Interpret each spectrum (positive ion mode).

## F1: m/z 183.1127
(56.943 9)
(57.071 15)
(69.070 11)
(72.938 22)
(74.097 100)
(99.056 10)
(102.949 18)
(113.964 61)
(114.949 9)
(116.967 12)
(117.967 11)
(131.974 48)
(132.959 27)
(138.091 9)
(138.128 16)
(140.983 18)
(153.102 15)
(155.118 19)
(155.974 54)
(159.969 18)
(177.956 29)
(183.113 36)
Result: Ion formula probably C9H15N2O2+. Much of the strong signal is not assigned to this ion. Retention 0.6 min.

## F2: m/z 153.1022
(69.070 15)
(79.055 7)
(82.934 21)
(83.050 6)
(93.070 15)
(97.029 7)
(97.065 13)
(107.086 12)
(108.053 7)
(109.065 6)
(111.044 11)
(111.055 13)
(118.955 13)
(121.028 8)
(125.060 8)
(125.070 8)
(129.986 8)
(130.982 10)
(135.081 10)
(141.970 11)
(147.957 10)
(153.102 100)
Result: Ion formula probably C8H13N2O+. This scan alone may not settle the call. Retention 0.6 min.

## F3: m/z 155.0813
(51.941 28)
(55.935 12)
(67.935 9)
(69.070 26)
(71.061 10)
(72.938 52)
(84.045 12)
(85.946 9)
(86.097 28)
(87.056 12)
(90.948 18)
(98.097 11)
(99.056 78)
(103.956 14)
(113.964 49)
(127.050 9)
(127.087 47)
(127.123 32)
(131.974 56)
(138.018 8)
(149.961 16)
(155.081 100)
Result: Ion formula probably C7H11N2O2+. Retention 0.7 min.

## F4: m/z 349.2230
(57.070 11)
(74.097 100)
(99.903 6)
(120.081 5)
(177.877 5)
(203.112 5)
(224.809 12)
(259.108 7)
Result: By mass alone: 120.081 C8H10N+, 74.097 C4H12N+. No confident formula. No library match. Retention 1.4 min.

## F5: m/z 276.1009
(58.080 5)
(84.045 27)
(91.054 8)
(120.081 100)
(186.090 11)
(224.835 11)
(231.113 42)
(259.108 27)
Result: By mass alone: 120.081 C8H10N+, 91.054 C7H7+, 84.045 C4H6NO+. No confident formula. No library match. Retention 1.5 min.

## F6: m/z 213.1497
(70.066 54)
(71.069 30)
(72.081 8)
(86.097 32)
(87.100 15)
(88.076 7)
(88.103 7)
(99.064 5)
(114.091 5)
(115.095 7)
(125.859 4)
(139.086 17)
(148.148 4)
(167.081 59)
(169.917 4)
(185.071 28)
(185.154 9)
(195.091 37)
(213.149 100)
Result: Precursor loses CO to 185.154. No confident formula. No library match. Retention 2.3 min.

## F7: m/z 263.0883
(84.045 4) C4H6NO+
(111.055 16) C5H7N2O+
(139.050 6) C6H7N2O2+
(139.086 11) C7H11N2O+
(167.081 100) C8H11N2O2+ (C2H8S2 lost)
(215.085 43) C9H15N2O2S+ (CH4S lost)
Result: Tentatively 3,6-bis(2-methylsulfanylethyl)piperazine-2,5-dione, CSCCC1NC(=O)C(CCSC)NC1=O or a related isomer (C10H18N2O2S2, [M+H]+). Likely class: Carboxylic acids and derivatives. (p = 0.68). Retention 2.4 min.
Candidates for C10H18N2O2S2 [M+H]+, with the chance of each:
- 3,6-bis(2-methylsulfanylethyl)piperazine-2,5-dione, CSCCC1NC(=O)C(CCSC)NC1=O (0.68)
- none of these (0.32)

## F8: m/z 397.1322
(70.065 9) C4H8N+
(169.077 5) C11H9N2+
(213.048 59) C12H9N2S+
(215.064 8) C12H11N2S+
(224.833 9)
(227.064 19) C13H11N2S+
(254.076 6)
(255.058 45) C14H11N2OS+
(273.069 9) C14H13N2O2S+
(283.053 100) C15H11N2O2S+
(300.078 5) C18H10N3O2+ (C2H11NOS lost)
(379.120 8)
(397.132 87) C20H21N4O3S+ (precursor)
Result: Ion C20H21N4O3S+, likely [M+H]+ of C20H20N4O3S; structure open. (p = 0.74). Retention 2.5 min.

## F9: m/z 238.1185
(55.055 6) C4H7+
(72.081 100) C4H10N+
(83.061 17) C4H7N2+
(96.045 6) C5H6NO+
(111.055 28) C5H7N2O+
(138.091 37) C8H12NO+
(139.050 5) C6H7N2O2+ (C5H9NO lost)
(165.102 28) C9H13N2O+ (C2H3NO2 lost)
(175.085 4)
(193.096 24) C10H13N2O2+ (CH3NO lost)
(210.123 11) C10H16N3O2+ (CO lost)
(221.091 9)
(221.886 14)
(238.119 8) C11H16N3O3+ (precursor)
Result: Ion C11H16N3O3+, likely [M+H]+ of C11H15N3O3; structure open. (p = 0.74). Retention 2.5 min.

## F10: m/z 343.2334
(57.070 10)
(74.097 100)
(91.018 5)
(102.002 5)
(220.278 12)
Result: By mass alone: 74.097 C4H12N+, 57.070 C4H9+. No confident formula. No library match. Retention 2.7 min.

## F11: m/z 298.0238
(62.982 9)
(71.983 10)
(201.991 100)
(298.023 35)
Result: Ranked ion formulas (unconfirmed): C8H14NO7P2+ (score 0.15, explains 42%). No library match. Retention 2.8 min.

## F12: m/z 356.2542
(62.984 5)
(69.070 10) C5H9+
(74.097 5) C4H12N+
(86.097 23) C5H12N+
(98.097 36) C6H12N+
(154.159 100) C10H20N+
(197.165 29) C11H21N2O+
(199.087 8)
(206.843 6)
(211.180 31) C12H23N2O+
(239.175 14) C13H23N2O2+
(242.970 5)
(243.170 97) C12H23N2O3+
(250.120 6)
(338.150 8)
(356.249 7)
Result: Ion C18H34N3O4+, likely [M+H]+ of C18H33N3O4; structure open. (p = 0.79). Retention 2.9 min.

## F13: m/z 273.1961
(121.065 68) C8H9O+
(137.071 9) C7H9N2O+
(153.139 62) C9H17N2+
(185.107 32) C12H13N2+ (C5H12O lost)
(213.102 21)
(255.113 42)
(273.196 100) C17H25N2O+ (precursor)
Result: Ion formula probably C17H25N2O+. (p = 0.50). Retention 3.0 min.

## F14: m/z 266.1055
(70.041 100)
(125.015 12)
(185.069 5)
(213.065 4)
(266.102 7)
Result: By mass alone: 70.041 C2H4N3+. Ranked ion formulas (unconfirmed): C13H17ClN3O+ (score 0.52, explains 69%). Top candidate: [M+H]+ of C13H16ClN3O. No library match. Retention 4.3 min.

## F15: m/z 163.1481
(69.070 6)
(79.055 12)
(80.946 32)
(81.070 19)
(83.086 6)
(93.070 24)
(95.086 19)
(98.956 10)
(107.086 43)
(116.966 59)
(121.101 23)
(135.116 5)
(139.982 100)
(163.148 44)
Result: The ion is C12H19+. Much of the strong signal is not assigned to this ion. Retention 4.3 min.

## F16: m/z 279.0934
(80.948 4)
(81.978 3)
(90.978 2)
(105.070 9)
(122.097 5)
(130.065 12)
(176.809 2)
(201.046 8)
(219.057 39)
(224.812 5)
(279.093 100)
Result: Ion formula probably C18H16OP+. Retention 4.5 min.

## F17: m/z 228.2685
(51.005 5)
(57.071 35) C4H9+
(61.891 5)
(71.086 19) C5H11+
(73.908 6)
(76.927 5)
(83.086 6) C6H11+
(85.102 9) C6H13+
(95.087 6)
(116.107 8)
(196.095 5)
(224.833 11)
(228.268 100) C15H34N+ (precursor)
Result: The ion is C15H34N+. Likely class: Organonitrogen compounds. This scan alone may not settle the call. (p = 0.98). Retention 5.3 min.

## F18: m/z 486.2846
(57.071 11) C4H9+
(62.922 5)
(74.097 100) C4H12N+
(154.997 5)
(218.807 42)
(303.340 6)
Result: Ion formula probably C28H40NO6+. (p = 0.69). Retention 5.5 min.

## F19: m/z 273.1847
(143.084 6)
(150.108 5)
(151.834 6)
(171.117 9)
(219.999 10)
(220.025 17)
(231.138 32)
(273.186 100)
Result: Ion formula probably C18H25O2+. Retention 5.7 min.

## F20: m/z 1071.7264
(84.045 13) C4H6NO+
(86.097 100) C5H12N+
(102.055 31) C4H8NO2+
(146.117 8) C7H16NO2+
(199.181 27) C11H23N2O+
(201.123 13) C9H17N2O3+
(209.189 5)
(224.875 10)
(226.216 19) C14H28NO+
(227.176 21) C12H23N2O2+
(328.186 13) C15H26N3O5+
(328.248 17) C18H34NO4+
(342.199 6) C11H28N5O7+
(356.243 79) C19H34NO5+
(420.948 5)
(441.272 21)
(469.325 53) C21H41N8O4+
(582.413 21)
(585.505 5)
(699.455 13)
Result: Tentatively CCC(C)CCCCCCCC(O)CC(=O)NC(CCC(=O)O)C(=O)NC(CC(=O)NC(CC(C)C)C(=O)NC(C(=O)NC(CC(=O)O)C(=O)NC(CC(C)C)C(=O)NC(CC(C)C)C(=O)O)C(C)C)CC(C)C or a related isomer (C53H95N7O14, [M+NH4]+). (p = 0.52). Retention 6.0 min.

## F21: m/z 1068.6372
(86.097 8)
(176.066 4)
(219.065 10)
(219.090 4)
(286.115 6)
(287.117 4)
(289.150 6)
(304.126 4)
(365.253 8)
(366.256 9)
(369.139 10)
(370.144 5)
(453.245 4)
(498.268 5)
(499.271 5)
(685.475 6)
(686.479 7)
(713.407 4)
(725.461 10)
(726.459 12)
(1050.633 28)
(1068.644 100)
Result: By mass alone: 86.097 C5H12N+. No confident formula. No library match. Retention 6.2 min.

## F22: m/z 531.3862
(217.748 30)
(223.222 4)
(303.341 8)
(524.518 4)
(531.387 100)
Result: Ion formula probably C27H56NaO8+. This ion alone may not settle the call. Retention 6.3 min.

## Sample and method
Organism: Bacillus subtilis
Acquired on: Q Exactive HF
Preparation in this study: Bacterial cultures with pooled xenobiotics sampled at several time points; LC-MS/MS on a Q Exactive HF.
This injection: method: Q Exactive HF; time: time point 5
Dataset: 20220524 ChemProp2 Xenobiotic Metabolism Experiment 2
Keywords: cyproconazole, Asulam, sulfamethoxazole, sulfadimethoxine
